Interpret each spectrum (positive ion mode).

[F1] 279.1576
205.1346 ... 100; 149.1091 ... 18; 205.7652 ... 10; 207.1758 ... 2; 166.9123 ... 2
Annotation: Best ion formula, uncertain: C16H23O4+. This scan alone may not settle the call. Much of the strong signal is not assigned to this ion. Observed at 4110 s.

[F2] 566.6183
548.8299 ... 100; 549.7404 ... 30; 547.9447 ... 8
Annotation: Likely inorganic or metal-containing ion. This scan alone may not settle the call. Confidence 0.67. Observed at 4107 s.

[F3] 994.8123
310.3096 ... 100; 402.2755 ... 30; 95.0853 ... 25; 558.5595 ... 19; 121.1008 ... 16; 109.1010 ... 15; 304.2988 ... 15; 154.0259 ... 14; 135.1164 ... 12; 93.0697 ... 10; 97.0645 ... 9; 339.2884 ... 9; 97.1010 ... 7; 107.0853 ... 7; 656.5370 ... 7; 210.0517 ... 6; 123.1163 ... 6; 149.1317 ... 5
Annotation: Likely formula C59H112NO8P ([M+H]+, ion C59H113NO8P+). Confidence 0.77. Observed at 4049 s.
Assigned peaks: 93.0697 C7H9+; 95.0853 C7H11+; 97.0645 C6H9O+; 97.1010 C7H13+; 107.0853 C8H11+; 109.1010 C8H13+; 121.1008 C9H13+; 123.1163 C9H15+; 135.1164 C10H15+; 149.1317 C11H17+; 154.0259 C3H9NO4P+; 210.0517 C6H13NO5P+; 304.2988 C21H38N+; 310.3096 C20H40NO+; 339.2884 C21H39O3+; 402.2755 C21H41NO4P+; 558.5595 C38H72NO+; 656.5370 C38H75NO5P+
Chance of each structure for C59H112NO8P [M+H]+: CCCCCCC=CCCCCCCCCCC(=O)OC(COC=CCCCCCCC=CCCCCCCCC)COP(=O)(O)OCCNC(=O)CCCCCCCCCCCCCCCCC 0.30; not listed 0.70

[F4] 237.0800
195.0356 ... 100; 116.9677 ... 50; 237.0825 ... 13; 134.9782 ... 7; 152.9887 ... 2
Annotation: Probably not a sample metabolite as such: calcium adduct ion, CaC8H21O3S+. Confidence 0.93. Observed at 3947 s.

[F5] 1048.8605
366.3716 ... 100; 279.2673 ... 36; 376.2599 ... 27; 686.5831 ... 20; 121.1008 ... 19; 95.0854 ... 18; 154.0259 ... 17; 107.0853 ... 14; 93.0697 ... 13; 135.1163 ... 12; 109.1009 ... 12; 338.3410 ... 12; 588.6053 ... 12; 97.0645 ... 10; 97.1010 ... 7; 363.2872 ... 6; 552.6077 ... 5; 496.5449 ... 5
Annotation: Best ion formula, uncertain: C63H119NO8P+. Class: Glycerophospholipids. Confidence 0.60. Observed at 4157 s.
Assigned peaks: 93.0697 C7H9+; 95.0854 C7H11+; 97.0645 C6H9O+; 97.1010 C7H13+; 107.0853 C8H11+; 109.1009 C8H13+; 121.1008 C9H13+; 135.1163 C10H15+; 154.0259 C3H9NO4P+; 279.2673 C19H35O+; 338.3410 C22H44NO+; 363.2872 C23H39O3+; 366.3716 C24H48NO+; 376.2599 C19H39NO4P+; 496.5449 C33H70NO+; 588.6053 C40H78NO+; 686.5831 C40H81NO5P+

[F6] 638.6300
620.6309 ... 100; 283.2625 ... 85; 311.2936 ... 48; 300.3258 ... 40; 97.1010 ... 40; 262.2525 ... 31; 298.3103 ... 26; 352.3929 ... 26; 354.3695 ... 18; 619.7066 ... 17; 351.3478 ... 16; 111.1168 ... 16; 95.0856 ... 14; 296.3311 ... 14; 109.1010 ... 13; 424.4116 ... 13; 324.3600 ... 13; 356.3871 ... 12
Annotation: Low-mass fragments fit 111.1168 C8H15+, 109.1010 C8H13+, 97.1010 C7H13+, 95.0856 C7H11+. Observed at 3921 s.

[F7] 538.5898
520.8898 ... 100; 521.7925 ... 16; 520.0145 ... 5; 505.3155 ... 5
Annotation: Best ion formula, uncertain: C36H76NO+. Observed at 4007 s.

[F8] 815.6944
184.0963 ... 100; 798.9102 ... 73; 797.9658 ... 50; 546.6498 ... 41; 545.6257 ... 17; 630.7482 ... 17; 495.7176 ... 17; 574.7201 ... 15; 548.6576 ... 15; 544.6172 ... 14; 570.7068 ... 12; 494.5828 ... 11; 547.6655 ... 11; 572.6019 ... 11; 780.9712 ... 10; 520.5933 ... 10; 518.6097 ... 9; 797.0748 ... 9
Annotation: Best ion formula, uncertain: C47H96N2O6P+. This scan alone may not settle the call. Observed at 4087 s.

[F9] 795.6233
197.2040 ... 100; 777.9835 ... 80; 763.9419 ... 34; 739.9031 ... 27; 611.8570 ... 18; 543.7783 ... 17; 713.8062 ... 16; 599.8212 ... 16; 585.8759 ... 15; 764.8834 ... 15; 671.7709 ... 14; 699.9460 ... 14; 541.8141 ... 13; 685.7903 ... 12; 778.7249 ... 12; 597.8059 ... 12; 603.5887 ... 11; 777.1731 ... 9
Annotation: Best ion formula, uncertain: C47H88O7P+. This ion alone may not settle the call. Observed at 4077 s.

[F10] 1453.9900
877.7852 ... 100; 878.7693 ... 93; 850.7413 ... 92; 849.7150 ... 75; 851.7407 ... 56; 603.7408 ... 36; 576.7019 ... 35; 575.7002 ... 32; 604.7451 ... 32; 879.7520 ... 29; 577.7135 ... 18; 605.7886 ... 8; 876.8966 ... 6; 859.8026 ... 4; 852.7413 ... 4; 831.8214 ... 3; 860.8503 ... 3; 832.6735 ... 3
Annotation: Best ion formula, uncertain: C79H146NaO17P2+. The selected precursor is its M+2 isotope peak. Observed at 4057 s.

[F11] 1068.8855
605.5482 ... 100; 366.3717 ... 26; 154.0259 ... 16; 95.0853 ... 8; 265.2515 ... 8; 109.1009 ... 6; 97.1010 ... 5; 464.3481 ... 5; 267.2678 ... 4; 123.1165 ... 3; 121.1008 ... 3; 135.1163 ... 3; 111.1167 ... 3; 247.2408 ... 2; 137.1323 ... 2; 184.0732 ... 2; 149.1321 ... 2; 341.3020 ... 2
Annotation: Low-mass fragments fit 109.1009 C8H13+, 97.1010 C7H13+, 95.0853 C7H11+. Observed at 4187 s.

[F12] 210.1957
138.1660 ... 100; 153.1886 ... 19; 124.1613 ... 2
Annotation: The ion is C12H24N3+. This scan alone may not settle the call. Much of the strong signal is not assigned to this ion. Observed at 4038 s.

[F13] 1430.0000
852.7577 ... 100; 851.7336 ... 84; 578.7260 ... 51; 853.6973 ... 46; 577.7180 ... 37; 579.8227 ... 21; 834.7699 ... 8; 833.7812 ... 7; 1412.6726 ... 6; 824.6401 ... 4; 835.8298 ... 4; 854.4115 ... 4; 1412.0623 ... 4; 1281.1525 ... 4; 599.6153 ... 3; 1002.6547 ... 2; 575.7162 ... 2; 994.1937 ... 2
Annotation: Best ion formula, uncertain: C79H147O17P2+. This ion alone may not settle the call. Much of the strong signal is not assigned to this ion. Observed at 4073 s.

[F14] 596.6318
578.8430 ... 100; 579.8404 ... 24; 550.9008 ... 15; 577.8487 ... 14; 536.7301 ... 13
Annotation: Best ion formula, uncertain: C39H82NO2+. Observed at 3871 s.

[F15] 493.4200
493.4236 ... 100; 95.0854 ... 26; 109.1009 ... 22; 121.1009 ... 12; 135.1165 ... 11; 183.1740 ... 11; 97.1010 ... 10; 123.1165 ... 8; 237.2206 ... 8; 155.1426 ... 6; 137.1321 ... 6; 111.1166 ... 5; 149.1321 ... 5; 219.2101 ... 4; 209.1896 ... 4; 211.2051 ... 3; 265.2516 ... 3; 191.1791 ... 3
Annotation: Likely formula C31H58O5 ([M+H-H2O]+, ion C31H57O4+). This scan alone may not settle the call. Confidence 0.77. Observed at 4139 s.
Assigned peaks: 95.0854 C7H11+; 97.1010 C7H13+; 109.1009 C8H13+; 111.1166 C8H15+; 121.1009 C9H13+; 123.1165 C9H15+; 135.1165 C10H15+; 137.1321 C10H17+; 149.1321 C11H17+; 155.1426 C10H19O+; 183.1740 C12H23O+; 191.1791 C14H23+; 209.1896 C14H25O+; 211.2051 C14H27O+; 219.2101 C16H27+; 237.2206 C16H29O+; 265.2516 C18H33O+; 493.4236 C31H57O4+ precursor

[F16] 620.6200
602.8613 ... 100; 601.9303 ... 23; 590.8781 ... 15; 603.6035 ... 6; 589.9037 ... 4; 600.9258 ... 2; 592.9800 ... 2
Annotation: Likely inorganic or metal-containing ion. Confidence 0.80. Observed at 3915 s.

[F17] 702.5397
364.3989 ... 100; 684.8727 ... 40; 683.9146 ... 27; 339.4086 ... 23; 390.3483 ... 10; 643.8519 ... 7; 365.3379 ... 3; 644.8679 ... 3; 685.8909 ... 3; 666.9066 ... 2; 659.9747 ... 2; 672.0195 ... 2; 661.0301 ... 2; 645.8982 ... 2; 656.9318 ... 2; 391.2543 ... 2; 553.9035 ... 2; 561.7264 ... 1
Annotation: The ion is C39H77NO7P+. This scan alone may not settle the call. Much of the strong signal is not assigned to this ion. Observed at 4080 s.

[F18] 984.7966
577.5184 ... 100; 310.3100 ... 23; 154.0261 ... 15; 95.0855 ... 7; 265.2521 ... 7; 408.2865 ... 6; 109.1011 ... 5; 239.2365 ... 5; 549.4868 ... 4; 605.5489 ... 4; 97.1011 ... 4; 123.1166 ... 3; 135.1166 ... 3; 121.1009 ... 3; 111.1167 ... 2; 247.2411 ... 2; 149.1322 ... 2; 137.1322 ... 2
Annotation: Tentatively CCCCCCCCC=CCCCCCCCCCCCCCC(=O)OC(COC(=O)CCCCCCCCC)COP(=O)(O)OCCNC(=O)CCCCCCCCCCCCCCCCC or a related isomer (C57H110NO9P, [M+H]+). Confidence 0.52. Observed at 3997 s.
Assigned peaks: 95.0855 C7H11+; 109.1011 C8H13+; 154.0261 C3H9NO4P+; 239.2365 C16H31O+; 265.2521 C18H33O+; 310.3100 C20H40NO+; 549.4868 C35H65O4+; 577.5184 C37H69O4+; 605.5489 C39H73O4+
Chance of each structure for C57H110NO9P [M+H]+: CCCCCCCCC=CCCCCCCCC(=O)OC(COC(=O)CCCCCCCCCCCCCCC)COP(=O)(O)OCCNC(=O)CCCCCCCCCCCCCCCCC 0.30; CCCCCCC=CCCCCCCCCCC(=O)OCC(COP(=O)(O)OCCNC(=O)CCCCCCCCCCCCCCCCC)OC(=O)CCCCCCCCCCCCCCC 0.17; CCCCCCCCC=CCCCCCCCCCCCCCCCC(=O)OC(COC(=O)CCCCCCC)COP(=O)(O)OCCNC(=O)CCCCCCCCCCCCCCCCC 0.04; CCCCCCCCC=CCCCCCCCCCCCCCC(=O)OC(COC(=O)CCCCCCCCC)COP(=O)(O)OCCNC(=O)CCCCCCCCCCCCCCCCC 0.04; not listed 0.45

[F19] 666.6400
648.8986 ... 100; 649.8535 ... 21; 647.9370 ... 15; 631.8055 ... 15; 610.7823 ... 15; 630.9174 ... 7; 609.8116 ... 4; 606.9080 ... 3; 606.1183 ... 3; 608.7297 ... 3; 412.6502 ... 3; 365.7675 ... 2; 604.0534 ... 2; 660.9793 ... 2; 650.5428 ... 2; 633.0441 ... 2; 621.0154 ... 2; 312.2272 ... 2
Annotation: Best ion formula, uncertain: C42H84NO4+. This scan alone may not settle the call. Observed at 3906 s.

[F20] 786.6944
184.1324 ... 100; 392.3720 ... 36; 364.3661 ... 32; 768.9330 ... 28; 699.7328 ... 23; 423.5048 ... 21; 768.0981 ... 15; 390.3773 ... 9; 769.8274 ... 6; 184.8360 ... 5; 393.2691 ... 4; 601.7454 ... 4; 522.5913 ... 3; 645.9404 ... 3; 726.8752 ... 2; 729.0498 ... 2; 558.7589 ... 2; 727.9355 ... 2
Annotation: Best ion formula, uncertain: C50H92NO5+. Much of the strong signal is not assigned to this ion. Observed at 3974 s.

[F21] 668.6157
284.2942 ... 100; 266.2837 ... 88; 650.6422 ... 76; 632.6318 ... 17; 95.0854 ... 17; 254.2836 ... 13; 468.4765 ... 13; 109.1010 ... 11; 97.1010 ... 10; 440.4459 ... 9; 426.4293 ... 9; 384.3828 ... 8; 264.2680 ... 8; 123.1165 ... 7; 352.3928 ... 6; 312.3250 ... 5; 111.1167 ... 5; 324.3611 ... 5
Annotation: Best ion formula, uncertain: C41H82NO5+. This spectrum alone may not be enough to confirm it. Confidence 0.50. Observed at 3944 s.
Assigned peaks: 95.0854 C7H11+; 97.1010 C7H13+; 109.1010 C8H13+; 111.1167 C8H15+; 123.1165 C9H15+; 254.2836 C17H36N+; 264.2680 C18H34N+; 266.2837 C18H36N+; 284.2942 C18H38NO+; 312.3250 C20H42NO+; 324.3611 C22H46N+; 352.3928 C24H50N+; 384.3828 C24H50NO2+; 426.4293 C27H56NO2+; 440.4459 C28H58NO2+; 468.4765 C30H62NO2+

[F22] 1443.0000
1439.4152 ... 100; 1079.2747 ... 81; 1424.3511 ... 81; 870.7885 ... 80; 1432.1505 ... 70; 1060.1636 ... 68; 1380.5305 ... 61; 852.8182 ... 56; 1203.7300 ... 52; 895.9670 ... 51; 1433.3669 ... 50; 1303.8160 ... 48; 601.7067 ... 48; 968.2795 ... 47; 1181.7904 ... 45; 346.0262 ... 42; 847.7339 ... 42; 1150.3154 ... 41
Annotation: Best ion formula, uncertain: C79H146NO17P2+. Much of the strong signal is not assigned to this ion. Observed at 3931 s.

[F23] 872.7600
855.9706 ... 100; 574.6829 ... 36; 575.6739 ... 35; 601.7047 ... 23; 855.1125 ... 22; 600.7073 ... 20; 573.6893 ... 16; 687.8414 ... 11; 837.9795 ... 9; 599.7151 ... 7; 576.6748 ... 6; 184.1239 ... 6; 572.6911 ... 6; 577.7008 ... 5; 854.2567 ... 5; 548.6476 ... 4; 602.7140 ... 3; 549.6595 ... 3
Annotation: Best ion formula, uncertain: C51H104N2O6P+. The selected precursor is its M+1 isotope peak. Observed at 4171 s.

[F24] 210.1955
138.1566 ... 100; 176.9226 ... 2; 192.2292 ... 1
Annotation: The ion is C12H24N3+. This scan alone may not settle the call. Much of the strong signal is not assigned to this ion. Observed at 3914 s.

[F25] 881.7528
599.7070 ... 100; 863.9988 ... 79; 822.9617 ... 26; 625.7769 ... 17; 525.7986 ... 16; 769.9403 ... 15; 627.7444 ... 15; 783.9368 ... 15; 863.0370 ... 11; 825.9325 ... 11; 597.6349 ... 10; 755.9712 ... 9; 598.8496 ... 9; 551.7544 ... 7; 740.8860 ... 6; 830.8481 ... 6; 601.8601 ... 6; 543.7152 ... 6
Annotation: Best ion formula, uncertain: C57H101O6+. This scan alone may not settle the call. Observed at 4001 s.

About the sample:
Sample origin: Homo sapiens
Mass spectrometer: LTQ Orbitrap Velos
This injection: method: lipidomics LC-MS/MS positive mode, HSS T3 column, LTQ Orbitrap Velos; material: primary human airway epithelial cells; time: 12 h; treatment: icMERS-CoV infection
Project: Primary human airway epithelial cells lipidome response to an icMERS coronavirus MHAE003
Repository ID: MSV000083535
